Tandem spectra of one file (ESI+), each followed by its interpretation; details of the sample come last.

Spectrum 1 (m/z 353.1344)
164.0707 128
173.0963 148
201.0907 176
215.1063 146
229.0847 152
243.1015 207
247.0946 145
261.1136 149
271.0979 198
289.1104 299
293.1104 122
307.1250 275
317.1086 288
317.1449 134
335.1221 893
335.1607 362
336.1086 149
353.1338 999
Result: Best ion formula, uncertain: C16H21N2O7+. A better scan would help confirm this. RT = 3.0 min

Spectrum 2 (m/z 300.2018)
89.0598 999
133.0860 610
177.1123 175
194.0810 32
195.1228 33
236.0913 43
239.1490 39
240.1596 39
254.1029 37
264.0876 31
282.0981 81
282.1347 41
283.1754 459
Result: [M+NH4]+ of C12H26O7, probably Hexaethylene glycol, OCCOCCOCCOCCOCCOCCO. Likely class: Organooxygen compounds. RT = 3.1 min.
Structure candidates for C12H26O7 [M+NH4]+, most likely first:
Hexaethylene glycol, OCCOCCOCCOCCOCCOCCO 77%
not listed 23%
Fragment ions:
m/z 89.0598 C4H9O2+ (piece *CCOCCO)
m/z 133.0860 C6H13O3+ (piece *CCOCCOCCO)
m/z 283.1754 C12H27O7+

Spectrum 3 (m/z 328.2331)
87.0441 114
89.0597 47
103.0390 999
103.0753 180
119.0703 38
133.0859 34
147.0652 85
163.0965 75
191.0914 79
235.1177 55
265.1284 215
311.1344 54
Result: [M+NH4]+ of C14H30O7; best candidate, uncertain: CCOCCOCCOCCOCCOCCOCCO. Likely class: Organooxygen compounds. A better scan would help confirm this. RT = 3.1 min.
Structure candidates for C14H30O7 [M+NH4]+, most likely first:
CCOCCOCCOCCOCCOCCOCCO 57%
not listed 43%
Fragment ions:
m/z 87.0441 C4H7O2+
m/z 89.0597 C4H9O2+
m/z 103.0390 C4H7O3+
m/z 103.0753 C5H11O2+
m/z 147.0652 C6H11O4+
m/z 163.0965 C7H15O4+

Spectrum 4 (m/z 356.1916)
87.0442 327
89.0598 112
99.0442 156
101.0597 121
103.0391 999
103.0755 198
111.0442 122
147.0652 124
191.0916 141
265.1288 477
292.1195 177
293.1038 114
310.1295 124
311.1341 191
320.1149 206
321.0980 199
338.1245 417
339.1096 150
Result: Likely formula C14H26O9 ([M+NH4]+, ion C14H30NO9+). Likely class: Carboxylic acids and derivatives. RT = 3.1 min.
Structure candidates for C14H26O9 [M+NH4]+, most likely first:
CCOC(=O)COCCOCCOCCOCCOCC(=O)O 21%
not listed 79%
Fragment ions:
m/z 87.0442 C4H7O2+
m/z 89.0598 C4H9O2+
m/z 99.0442 C5H7O2+
m/z 101.0597 C5H9O2+
m/z 103.0391 C4H7O3+
m/z 103.0755 C5H11O2+
m/z 111.0442 C6H7O2+
m/z 147.0652 C6H11O4+
m/z 191.0916 C8H15O5+
m/z 265.1288 C11H21O7+
m/z 311.1341 C12H23O9+

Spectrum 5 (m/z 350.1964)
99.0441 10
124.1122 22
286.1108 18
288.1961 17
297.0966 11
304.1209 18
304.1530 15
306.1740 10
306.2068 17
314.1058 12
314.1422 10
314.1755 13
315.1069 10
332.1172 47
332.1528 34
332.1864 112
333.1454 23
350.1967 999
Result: Best ion formula, uncertain: C19H28NO5+. A better scan would help confirm this. RT = 3.1 min.
Fragment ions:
m/z 99.0441 C5H7O2+
m/z 124.1122 C8H14N+
m/z 288.1961 C18H26NO2+
m/z 306.2068 C18H28NO3+
m/z 314.1755 C19H24NO3+
m/z 332.1864 C19H26NO4+
m/z 350.1967 C19H28NO5+ (precursor)

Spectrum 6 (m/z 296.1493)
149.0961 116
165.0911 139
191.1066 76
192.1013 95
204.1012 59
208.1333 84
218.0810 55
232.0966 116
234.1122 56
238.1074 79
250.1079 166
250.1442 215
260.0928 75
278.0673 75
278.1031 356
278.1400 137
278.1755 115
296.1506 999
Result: Likely formula C15H21NO5 ([M+H]+, ion C15H22NO5+). RT = 3.2 min.
Fragment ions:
m/z 149.0961 C10H13O+
m/z 165.0911 C10H13O2+
m/z 191.1066 C12H15O2+
m/z 192.1013 C11H14NO2+
m/z 204.1012 C12H14NO2+
m/z 208.1333 C12H18NO2+
m/z 218.0810 C12H12NO3+
m/z 232.0966 C13H14NO3+
m/z 234.1122 C13H16NO3+
m/z 238.1074 C12H16NO4+
m/z 250.1079 C13H16NO4+
m/z 250.1442 C14H20NO3+
m/z 296.1506 C15H22NO5+ (precursor)

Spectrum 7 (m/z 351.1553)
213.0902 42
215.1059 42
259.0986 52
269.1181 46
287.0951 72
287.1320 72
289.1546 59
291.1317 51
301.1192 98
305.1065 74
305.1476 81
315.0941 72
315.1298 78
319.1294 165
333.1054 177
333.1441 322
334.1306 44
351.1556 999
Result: Best ion formula, uncertain: C17H23N2O6+. RT = 3.2 min.
Fragment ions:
m/z 213.0902 C14H13O2+
m/z 215.1059 C14H15O2+
m/z 289.1546 C16H21N2O3+
m/z 301.1192 C16H17N2O4+
m/z 319.1294 C16H19N2O5+
m/z 333.1441 C17H21N2O5+
m/z 351.1556 C17H23N2O6+ (precursor)

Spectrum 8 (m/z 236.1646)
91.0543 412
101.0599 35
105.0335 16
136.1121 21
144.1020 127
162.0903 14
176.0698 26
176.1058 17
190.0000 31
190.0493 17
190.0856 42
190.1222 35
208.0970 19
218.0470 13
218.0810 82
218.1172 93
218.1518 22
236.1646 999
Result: Likely formula C14H21NO2 ([M+H]+, ion C14H22NO2+). RT = 3.2 min.
Structure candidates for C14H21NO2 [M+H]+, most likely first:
5-(1-phenylpropan-2-ylamino)pentanoic acid, CC(Cc1ccccc1)NCCCCC(=O)O 19%
3-methyl-2-(1-phenylpropan-2-ylamino)butanoic acid, CC(Cc1ccccc1)NC(C(=O)O)C(C)C 4%
not listed 77%
Fragment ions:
m/z 91.0543 C7H7+
m/z 101.0599 C5H9O2+
m/z 136.1121 C9H14N+
m/z 144.1020 C7H14NO2+
m/z 190.1222 C12H16NO+
m/z 236.1646 C14H22NO2+ (precursor)

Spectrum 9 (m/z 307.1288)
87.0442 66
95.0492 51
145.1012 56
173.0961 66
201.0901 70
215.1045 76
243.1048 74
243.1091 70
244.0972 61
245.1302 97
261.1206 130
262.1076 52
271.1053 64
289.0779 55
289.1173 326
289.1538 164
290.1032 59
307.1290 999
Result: The ion is C15H19N2O5+. RT = 3.2 min

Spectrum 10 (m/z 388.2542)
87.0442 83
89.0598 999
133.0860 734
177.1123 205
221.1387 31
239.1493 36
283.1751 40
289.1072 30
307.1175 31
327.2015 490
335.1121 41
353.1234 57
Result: [M+NH4]+ of C16H34O9, probably Octaethylene glycol, OCCOCCOCCOCCOCCOCCOCCOCCO. Likely class: Organooxygen compounds. RT = 3.2 min.
Structure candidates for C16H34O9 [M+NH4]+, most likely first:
Octaethylene glycol, OCCOCCOCCOCCOCCOCCOCCOCCO 87%
not listed 13%
Fragment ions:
m/z 87.0442 C4H7O2+
m/z 89.0598 C4H9O2+ (piece *CCOCCO)
m/z 133.0860 C6H13O3+ (piece *CCOCCOCCO)
m/z 177.1123 C8H17O4+ (piece *CCOCCOCCOCCO)
m/z 327.2015 C14H31O8+ (piece *OCCOCCOCCOCCOCCOCCOCCO)

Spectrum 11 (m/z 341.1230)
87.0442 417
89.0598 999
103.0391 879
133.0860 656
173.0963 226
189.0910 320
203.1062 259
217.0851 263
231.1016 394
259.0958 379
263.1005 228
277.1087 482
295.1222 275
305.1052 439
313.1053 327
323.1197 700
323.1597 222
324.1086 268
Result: Low-mass fragments fit 133.0860 C6H13O3+, 103.0391 C4H7O3+, 89.0598 C4H9O2+, 87.0442 C4H7O2+. RT = 3.2 min

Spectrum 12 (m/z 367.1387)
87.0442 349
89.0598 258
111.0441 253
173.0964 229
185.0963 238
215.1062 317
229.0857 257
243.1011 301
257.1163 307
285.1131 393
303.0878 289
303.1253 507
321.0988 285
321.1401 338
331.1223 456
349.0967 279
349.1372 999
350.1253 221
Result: Likely formula C18H22O8 ([M+H]+, ion C18H23O8+). RT = 3.2 min.
Fragment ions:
m/z 87.0442 C4H7O2+
m/z 89.0598 C4H9O2+
m/z 111.0441 C6H7O2+
m/z 173.0964 C12H13O+
m/z 185.0963 C13H13O+
m/z 215.1062 C14H15O2+
m/z 229.0857 C14H13O3+
m/z 243.1011 C15H15O3+
m/z 285.1131 C17H17O4+

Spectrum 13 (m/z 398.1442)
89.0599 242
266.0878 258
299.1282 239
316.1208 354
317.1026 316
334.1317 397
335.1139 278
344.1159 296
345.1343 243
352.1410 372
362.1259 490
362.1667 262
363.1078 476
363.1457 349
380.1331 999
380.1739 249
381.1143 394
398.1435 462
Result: The ion is C18H24NO9+. A better scan would help confirm this. RT = 3.2 min

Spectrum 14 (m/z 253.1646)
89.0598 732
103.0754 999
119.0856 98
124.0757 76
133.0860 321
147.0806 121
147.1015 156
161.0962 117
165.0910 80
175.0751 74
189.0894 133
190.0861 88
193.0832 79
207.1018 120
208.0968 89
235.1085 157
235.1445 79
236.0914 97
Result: Low-mass fragments fit 147.1015 C7H15O3+, 133.0860 C6H13O3+, 124.0757 C7H10NO+, 103.0754 C5H11O2+, 89.0598 C4H9O2+. Candidate ion formulas, none certain: C11H25O6+ (47% of fragment height). RT = 3.3 min

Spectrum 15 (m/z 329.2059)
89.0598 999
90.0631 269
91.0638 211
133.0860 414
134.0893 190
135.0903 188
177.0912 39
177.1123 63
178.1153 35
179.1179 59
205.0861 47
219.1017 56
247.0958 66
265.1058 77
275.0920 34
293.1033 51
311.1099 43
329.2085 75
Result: Low-mass fragments fit 133.0860 C6H13O3+, 89.0598 C4H9O2+. RT = 3.3 min

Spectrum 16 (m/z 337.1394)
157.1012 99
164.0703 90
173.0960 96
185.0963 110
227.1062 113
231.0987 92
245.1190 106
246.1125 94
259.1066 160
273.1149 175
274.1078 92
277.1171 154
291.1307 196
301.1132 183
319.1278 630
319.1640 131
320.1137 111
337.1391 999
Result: Best ion formula, uncertain: C16H21N2O6+. RT = 3.3 min

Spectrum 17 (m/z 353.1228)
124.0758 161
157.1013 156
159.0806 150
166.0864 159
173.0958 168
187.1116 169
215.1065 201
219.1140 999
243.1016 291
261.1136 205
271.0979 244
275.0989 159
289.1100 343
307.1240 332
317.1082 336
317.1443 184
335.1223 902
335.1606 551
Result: Best ion formula, uncertain: C17H21O8+. RT = 3.3 min

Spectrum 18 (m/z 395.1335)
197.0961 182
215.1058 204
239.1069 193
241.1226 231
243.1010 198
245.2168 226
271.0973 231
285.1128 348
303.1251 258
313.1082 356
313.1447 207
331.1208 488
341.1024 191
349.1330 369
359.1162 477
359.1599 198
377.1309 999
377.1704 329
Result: Precursor loses 3 H2O to 341.1024. RT = 3.3 min

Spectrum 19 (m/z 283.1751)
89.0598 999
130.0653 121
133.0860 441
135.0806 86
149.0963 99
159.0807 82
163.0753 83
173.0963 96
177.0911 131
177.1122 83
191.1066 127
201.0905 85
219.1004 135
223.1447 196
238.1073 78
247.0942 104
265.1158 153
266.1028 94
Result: Low-mass fragments fit 133.0860 C6H13O3+, 89.0598 C4H9O2+. Candidate ion formulas, none certain: C12H27O7+ (34% of fragment height). RT = 3.3 min

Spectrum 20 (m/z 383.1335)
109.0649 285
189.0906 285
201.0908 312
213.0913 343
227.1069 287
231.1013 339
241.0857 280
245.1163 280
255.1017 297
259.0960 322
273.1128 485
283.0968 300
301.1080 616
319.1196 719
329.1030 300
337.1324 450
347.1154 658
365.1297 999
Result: Precursor loses 3 H2O to 329.1030. Low-mass fragments fit 109.0649 C7H9O+. RT = 3.3 min

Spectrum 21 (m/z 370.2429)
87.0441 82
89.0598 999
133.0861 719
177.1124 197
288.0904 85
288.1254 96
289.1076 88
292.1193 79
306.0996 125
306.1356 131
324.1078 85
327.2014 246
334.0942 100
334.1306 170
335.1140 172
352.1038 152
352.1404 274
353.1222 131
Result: Likely formula C16H32O8 ([M+NH4]+, ion C16H36NO8+). RT = 3.3 min.
Structure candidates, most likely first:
NCCOCCOCCOCCOCCOCCOCCOCCO as [M+H]+ 14%
1,4,7,10,13,16,19,22-octaoxacyclotetracosane, C1COCCOCCOCCOCCOCCOCCOCCO1 as [M+NH4]+ 5%
not listed 81%
Fragment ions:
m/z 87.0441 C4H7O2+
m/z 89.0598 C4H9O2+
m/z 133.0861 C6H13O3+
m/z 177.1124 C8H17O4+
m/z 327.2014 C14H31O8+

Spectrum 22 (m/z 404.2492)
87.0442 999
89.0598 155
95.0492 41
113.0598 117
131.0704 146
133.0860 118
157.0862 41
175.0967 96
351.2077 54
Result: Best ion formula, uncertain: C16H38NO10+. This ion alone may not settle the call. RT = 3.3 min.
Fragment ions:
m/z 87.0442 C4H7O2+
m/z 89.0598 C4H9O2+
m/z 95.0492 C6H7O+
m/z 113.0598 C6H9O2+
m/z 131.0704 C6H11O3+
m/z 133.0860 C6H13O3+
m/z 157.0862 C8H13O3+
m/z 175.0967 C8H15O4+

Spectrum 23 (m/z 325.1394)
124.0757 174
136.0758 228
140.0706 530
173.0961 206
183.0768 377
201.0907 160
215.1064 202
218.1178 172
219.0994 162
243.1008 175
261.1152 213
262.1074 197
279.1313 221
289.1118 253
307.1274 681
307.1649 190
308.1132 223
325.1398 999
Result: Likely metal adduct ion. RT = 3.3 min

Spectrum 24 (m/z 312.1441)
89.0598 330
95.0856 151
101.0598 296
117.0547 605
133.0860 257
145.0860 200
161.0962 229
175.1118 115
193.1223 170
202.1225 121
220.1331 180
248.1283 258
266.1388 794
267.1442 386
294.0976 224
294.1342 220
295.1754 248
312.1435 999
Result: Likely formula C15H21NO6 ([M+H]+, ion C15H22NO6+). RT = 3.3 min.
Structure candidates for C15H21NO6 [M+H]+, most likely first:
Domoic acid, CC(=CC=CC(C)C(=O)O)C1CNC(C(=O)O)C1CC(=O)O 13%
not listed 87%
Fragment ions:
m/z 89.0598 C4H9O2+
m/z 95.0856 C7H11+
m/z 101.0598 C5H9O2+
m/z 117.0547 C5H9O3+
m/z 133.0860 C6H13O3+
m/z 145.0860 C7H13O3+
m/z 161.0962 C11H13O+
m/z 175.1118 C12H15O+
m/z 193.1223 C12H17O2+
m/z 202.1225 C13H16NO+
m/z 220.1331 C13H18NO2+
m/z 248.1283 C14H18NO3+
m/z 266.1388 C14H20NO4+
m/z 294.1342 C15H20NO5+
m/z 312.1435 C15H22NO6+ (precursor)

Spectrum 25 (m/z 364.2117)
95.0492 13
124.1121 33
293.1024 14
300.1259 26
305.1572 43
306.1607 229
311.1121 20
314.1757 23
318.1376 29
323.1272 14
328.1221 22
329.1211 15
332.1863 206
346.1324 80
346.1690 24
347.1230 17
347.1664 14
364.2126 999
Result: Best ion formula, uncertain: C20H30NO5+. RT = 3.3 min

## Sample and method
Source given for the study: environmental samples
Instrument: Q Exactive
Run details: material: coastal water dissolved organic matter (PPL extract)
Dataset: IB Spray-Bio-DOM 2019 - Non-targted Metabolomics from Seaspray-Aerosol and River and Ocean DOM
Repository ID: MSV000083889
